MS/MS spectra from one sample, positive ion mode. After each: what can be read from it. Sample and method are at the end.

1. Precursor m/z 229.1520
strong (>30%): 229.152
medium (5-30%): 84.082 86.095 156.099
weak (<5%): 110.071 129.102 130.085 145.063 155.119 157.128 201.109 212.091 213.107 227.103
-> Best ion formula, uncertain: C11H21N2O3+. This scan alone may not settle the call. Retention 96 s.

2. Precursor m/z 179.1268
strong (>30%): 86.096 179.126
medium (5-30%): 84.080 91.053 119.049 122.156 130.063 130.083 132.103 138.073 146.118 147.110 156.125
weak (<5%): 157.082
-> Fragments with one fitting formula: 86.096 C5H12N+, 84.080 C5H10N+. Often a marker: 86.096 (leucine or isoleucine immonium), 84.080 (lysine or pipecolate immonium); isomers are possible. No confident formula. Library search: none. Retention 96 s.

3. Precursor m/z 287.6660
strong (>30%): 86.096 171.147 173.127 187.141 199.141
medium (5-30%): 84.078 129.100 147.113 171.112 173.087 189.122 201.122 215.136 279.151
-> Fragments with one fitting formula: 86.096 C5H12N+. Often a marker: 86.096 (leucine or isoleucine immonium); isomers are possible. No confident formula. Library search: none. Retention 96 s.

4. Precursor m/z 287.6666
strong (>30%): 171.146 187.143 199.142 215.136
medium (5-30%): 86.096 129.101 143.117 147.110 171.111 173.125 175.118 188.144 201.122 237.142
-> Fragments with one fitting formula: 86.096 C5H12N+. Often a marker: 86.096 (leucine or isoleucine immonium); isomers are possible. No confident formula. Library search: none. Retention 97 s.

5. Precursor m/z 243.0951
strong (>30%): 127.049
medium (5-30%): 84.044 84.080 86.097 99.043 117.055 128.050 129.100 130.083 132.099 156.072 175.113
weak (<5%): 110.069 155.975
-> Fragment formulas: 127.049 C5H7N2O2+, 86.097 C5H12N+. [M+H]+ of C10H14N2O5, probably Thymidine, Cc1cn(C2CC(O)C(CO)O2)c(=O)[nH]c1=O. Confidence 0.71. Retention 97 s.
Ranked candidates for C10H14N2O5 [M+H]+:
- Thymidine, Cc1cn(C2CC(O)C(CO)O2)c(=O)[nH]c1=O, p=0.71
- not listed, p=0.29

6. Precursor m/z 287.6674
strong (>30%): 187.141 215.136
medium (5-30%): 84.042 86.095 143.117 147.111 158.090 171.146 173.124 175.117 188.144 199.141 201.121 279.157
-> Fragments with one fitting formula: 86.095 C5H12N+. Often a marker: 86.095 (leucine or isoleucine immonium); isomers are possible. No confident formula. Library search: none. Retention 97 s.

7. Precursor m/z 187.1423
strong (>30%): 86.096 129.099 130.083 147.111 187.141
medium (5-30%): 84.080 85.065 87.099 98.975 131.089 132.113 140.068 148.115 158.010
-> Ion C9H19N2O2+, likely [M+H]+ of C9H18N2O2; structure open. This scan alone may not settle the call. Confidence 0.73. Retention 98 s.

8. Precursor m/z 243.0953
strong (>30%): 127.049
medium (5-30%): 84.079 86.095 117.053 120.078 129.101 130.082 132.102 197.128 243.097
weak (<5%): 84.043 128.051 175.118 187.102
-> Assigned ions: 129.101 C6H13N2O+, 127.049 C5H7N2O2+, 117.053 C5H9O3+, 86.095 C5H12N+, 84.079 C5H10N+, 84.043 C4H6NO+. [M+H]+ of C10H14N2O5, probably Thymidine, Cc1cn(C2CC(O)C(CO)O2)c(=O)[nH]c1=O. Confidence 0.71. Retention 98 s.
Ranked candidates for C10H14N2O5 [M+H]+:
- Thymidine, Cc1cn(C2CC(O)C(CO)O2)c(=O)[nH]c1=O, p=0.71
- not listed, p=0.29

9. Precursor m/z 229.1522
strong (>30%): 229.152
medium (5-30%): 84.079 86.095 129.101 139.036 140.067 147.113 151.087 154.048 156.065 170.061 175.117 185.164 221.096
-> Best ion formula, uncertain: C11H21N2O3+. This scan alone may not settle the call. Retention 98 s.

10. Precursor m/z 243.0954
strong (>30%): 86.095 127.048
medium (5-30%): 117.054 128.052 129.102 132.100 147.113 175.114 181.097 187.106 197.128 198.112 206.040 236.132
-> Ion formula C10H15N2O5+; adduct and structure open. This scan alone may not settle the call. Retention 99 s.

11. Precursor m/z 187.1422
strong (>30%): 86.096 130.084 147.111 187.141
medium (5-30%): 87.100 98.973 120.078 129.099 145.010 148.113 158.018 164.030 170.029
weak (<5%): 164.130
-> Ion C9H19N2O2+, likely [M+H]+ of C9H18N2O2; structure open. This scan alone may not settle the call. Confidence 0.76. Retention 99 s.

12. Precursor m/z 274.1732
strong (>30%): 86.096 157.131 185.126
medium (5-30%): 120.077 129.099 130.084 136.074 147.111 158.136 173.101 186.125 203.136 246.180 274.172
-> Assigned ions: 185.126 C9H17N2O2+, 157.131 C8H17N2O+, 86.096 C5H12N+. Ion C12H24N3O4+, likely [M+H]+ of C12H23N3O4; structure open. Confidence 0.88. Retention 101 s.

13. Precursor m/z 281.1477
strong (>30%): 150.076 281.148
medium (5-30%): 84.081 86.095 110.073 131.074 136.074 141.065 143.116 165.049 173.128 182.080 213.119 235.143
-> [M+H]+ of C14H20N2O4; a weak lead is Tyrosyl-Valine, CC(C)C(NC(=O)C(N)Cc1ccc(O)cc1)C(=O)O or something close to it. This scan alone may not settle the call. Confidence 0.67. Retention 101 s.
Ranked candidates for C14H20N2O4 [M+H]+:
- Tyrosyl-Valine, CC(C)C(NC(=O)C(N)Cc1ccc(O)cc1)C(=O)O, p=0.19
- not listed, p=0.81

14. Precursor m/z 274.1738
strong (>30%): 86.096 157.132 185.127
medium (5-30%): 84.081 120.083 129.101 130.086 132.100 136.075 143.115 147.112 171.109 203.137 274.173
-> Ion C12H24N3O4+, likely [M+H]+ of C12H23N3O4; structure open. Confidence 0.88. Retention 102 s.

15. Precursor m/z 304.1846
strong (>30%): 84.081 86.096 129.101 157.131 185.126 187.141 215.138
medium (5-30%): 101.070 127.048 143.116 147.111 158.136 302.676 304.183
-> Fragments: 215.138 C10H19N2O3+, 187.141 C9H19N2O2+, 185.126 C9H17N2O2+, 129.101 C6H13N2O+, 86.096 C5H12N+, 84.081 C5H10N+. Best ion formula, uncertain: C13H26N3O5+. Confidence 0.61. Retention 102 s.
Ranked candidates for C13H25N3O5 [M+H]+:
- Ala-Leu-Thr, CC(C)CC(NC(=O)C(C)N)C(=O)NC(C(=O)O)C(C)O, p=0.08
- Thr-Ile-Ala, CCC(C)C(NC(=O)C(N)C(C)O)C(=O)NC(C)C(=O)O, p=0.06
- Ala-Ile-Thr, CCC(C)C(NC(=O)C(C)N)C(=O)NC(C(=O)O)C(C)O, p=0.04
- not listed, p=0.82

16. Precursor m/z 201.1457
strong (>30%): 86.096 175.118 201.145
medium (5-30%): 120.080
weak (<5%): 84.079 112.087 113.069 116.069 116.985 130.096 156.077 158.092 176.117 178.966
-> No confident formula. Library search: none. Retention 103 s.

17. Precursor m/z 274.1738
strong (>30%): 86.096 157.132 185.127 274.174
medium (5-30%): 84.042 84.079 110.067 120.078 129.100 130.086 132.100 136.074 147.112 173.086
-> Main product ions: 185.127 C9H17N2O2+, 157.132 C8H17N2O+, 86.096 C5H12N+. Ion C12H24N3O4+, likely [M+H]+ of C12H23N3O4; structure open. Confidence 0.86. Retention 103 s.

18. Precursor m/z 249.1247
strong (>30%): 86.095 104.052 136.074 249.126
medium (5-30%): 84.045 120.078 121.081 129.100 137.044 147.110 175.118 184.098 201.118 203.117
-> Fragments: 136.074 C8H10NO+, 104.052 C4H10NS+. [M+H]+ of C10H20N2O3S; a weak lead is met-val, CSCCC(N)C(=O)NC(C(=O)O)C(C)C or something close to it. Confidence 0.52. Retention 103 s.
Ranked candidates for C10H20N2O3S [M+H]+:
- met-val, CSCCC(N)C(=O)NC(C(=O)O)C(C)C, p=0.52
- not listed, p=0.48

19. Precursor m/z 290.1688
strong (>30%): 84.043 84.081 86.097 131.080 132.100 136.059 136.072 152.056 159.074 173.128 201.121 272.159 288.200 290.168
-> Assigned ions: 272.159 C12H22N3O4+, 159.074 C6H11N2O3+, 136.059 C4H10NO4+, 132.100 C6H14NO2+, 131.080 C5H11N2O2+, 86.097 C5H12N+. Best ion formula, uncertain: C12H24N3O5+. Confidence 0.64. Retention 104 s.
Ranked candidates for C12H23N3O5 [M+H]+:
- Ala-Ser-Ile, CCC(C)C(NC(=O)C(CO)NC(=O)C(C)N)C(=O)O, p=0.07
- Ile-Ser-Ala, CCC(C)C(N)C(=O)NC(CO)C(=O)NC(C)C(=O)O, p=0.05
- Ser-Ala-Ile, CCC(C)C(NC(=O)C(C)NC(=O)C(N)CO)C(=O)O, p=0.05
- not listed, p=0.83

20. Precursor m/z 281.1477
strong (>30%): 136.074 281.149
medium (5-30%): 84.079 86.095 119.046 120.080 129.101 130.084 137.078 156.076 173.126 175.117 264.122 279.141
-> Peaks explained: 136.074 C8H10NO+, 86.095 C5H12N+. [M+H]+ of C14H20N2O4; probably Tyrosyl-Valine, CC(C)C(NC(=O)C(N)Cc1ccc(O)cc1)C(=O)O or a near isomer. Confidence 0.80. Retention 104 s.
Ranked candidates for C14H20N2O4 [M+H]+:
- Tyrosyl-Valine, CC(C)C(NC(=O)C(N)Cc1ccc(O)cc1)C(=O)O, p=0.80
- not listed, p=0.20

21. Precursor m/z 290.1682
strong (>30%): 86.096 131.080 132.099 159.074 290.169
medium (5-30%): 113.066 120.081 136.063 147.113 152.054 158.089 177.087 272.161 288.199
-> Ion C12H24N3O5+, likely [M+H]+ of C12H23N3O5; structure open. This scan alone may not settle the call. Confidence 0.91. Retention 105 s.

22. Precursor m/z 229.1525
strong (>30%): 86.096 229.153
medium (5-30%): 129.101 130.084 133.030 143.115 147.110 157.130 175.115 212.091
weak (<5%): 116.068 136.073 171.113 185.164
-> Ion C11H21N2O3+, likely [M+H]+ of C11H20N2O3; structure open. This scan alone may not settle the call. Confidence 0.80. Retention 106 s.

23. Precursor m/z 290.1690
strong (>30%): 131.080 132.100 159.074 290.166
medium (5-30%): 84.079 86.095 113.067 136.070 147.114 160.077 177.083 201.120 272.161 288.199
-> Fragment formulas: 201.120 C9H17N2O3+, 159.074 C6H11N2O3+, 136.070 C3H10N3O3+, 132.100 C6H14NO2+, 131.080 C5H11N2O2+, 86.095 C5H12N+. Ion C12H24N3O5+, likely [M+H]+ of C12H23N3O5; structure open. Confidence 0.83. Retention 106 s.
Ranked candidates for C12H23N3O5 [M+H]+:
- Leu-Ser-Ala, CC(C)CC(N)C(=O)NC(CO)C(=O)NC(C)C(=O)O, p=0.04
- Gly-Thr-Leu, CC(C)CC(NC(=O)C(NC(=O)CN)C(C)O)C(=O)O, p=0.04
- Ala-Ser-Ile, CCC(C)C(NC(=O)C(CO)NC(=O)C(C)N)C(=O)O, p=0.04
- not listed, p=0.88

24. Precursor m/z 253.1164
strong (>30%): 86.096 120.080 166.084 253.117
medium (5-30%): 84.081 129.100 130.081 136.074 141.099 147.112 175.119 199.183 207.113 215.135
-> Fragment formulas: 166.084 C9H12NO2+, 136.074 C8H10NO+, 120.080 C8H10N+, 86.096 C5H12N+. [M+H]+ of C12H16N2O4; probably Ser-phe, NC(CO)C(=O)NC(Cc1ccccc1)C(=O)O or a near isomer. Confidence 0.70. Retention 107 s.
Ranked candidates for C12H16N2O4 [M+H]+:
- Ser-phe, NC(CO)C(=O)NC(Cc1ccccc1)C(=O)O, p=0.70
- not listed, p=0.30

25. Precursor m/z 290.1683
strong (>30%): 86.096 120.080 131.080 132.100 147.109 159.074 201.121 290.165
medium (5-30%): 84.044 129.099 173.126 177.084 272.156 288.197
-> Precursor loses H2O to 272.156. Ion C12H24N3O5+, likely [M+H]+ of C12H23N3O5; structure open. This scan alone may not settle the call. Confidence 0.89. Retention 107 s.

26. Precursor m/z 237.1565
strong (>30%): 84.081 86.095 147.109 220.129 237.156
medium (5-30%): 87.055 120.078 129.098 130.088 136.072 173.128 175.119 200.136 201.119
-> Precursor loses NH3 to 220.129. Fragments with one fitting formula: 87.055 C3H7N2O+, 86.095 C5H12N+, 84.081 C5H10N+. Often a marker: 86.095 (leucine or isoleucine immonium), 84.081 (lysine or pipecolate immonium); isomers are possible. No confident formula. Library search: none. Retention 107 s.

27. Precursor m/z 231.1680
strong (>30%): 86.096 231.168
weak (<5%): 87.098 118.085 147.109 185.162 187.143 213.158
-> [M+H]+ of C11H22N2O3; a weak lead is H-Ile-Val-OH, CCC(C)C(N)C(=O)NC(C(=O)O)C(C)C or something close to it. Class: Carboxylic acids and derivatives. Confidence 0.52. Retention 107 s.
Ranked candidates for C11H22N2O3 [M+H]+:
- H-Ile-Val-OH, CCC(C)C(N)C(=O)NC(C(=O)O)C(C)C, p=0.52
- Leucylvaline, CC(C)CC(N)C(=O)NC(C(=O)O)C(C)C, p=0.06
- not listed, p=0.42

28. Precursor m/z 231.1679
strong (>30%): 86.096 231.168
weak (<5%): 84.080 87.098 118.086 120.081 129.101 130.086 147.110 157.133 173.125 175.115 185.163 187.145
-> Assigned ions: 185.163 C10H21N2O+, 86.096 C5H12N+. Ion C11H23N2O3+, likely [M+H]+ of C11H22N2O3; structure open. Confidence 1.00. Retention 108 s.
Ranked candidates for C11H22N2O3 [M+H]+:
- CCCCNCC(=O)NC(C(=O)O)C(C)C, p=0.06
- Leucylvaline, CC(C)CC(N)C(=O)NC(C(=O)O)C(C)C, p=0.04
- not listed, p=0.90

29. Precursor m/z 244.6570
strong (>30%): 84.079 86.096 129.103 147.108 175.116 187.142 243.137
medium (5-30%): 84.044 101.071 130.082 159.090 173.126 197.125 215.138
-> No confident formula. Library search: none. Retention 109 s.

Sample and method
Source: Mus musculus
Mass spectrometer: maXis
Preparation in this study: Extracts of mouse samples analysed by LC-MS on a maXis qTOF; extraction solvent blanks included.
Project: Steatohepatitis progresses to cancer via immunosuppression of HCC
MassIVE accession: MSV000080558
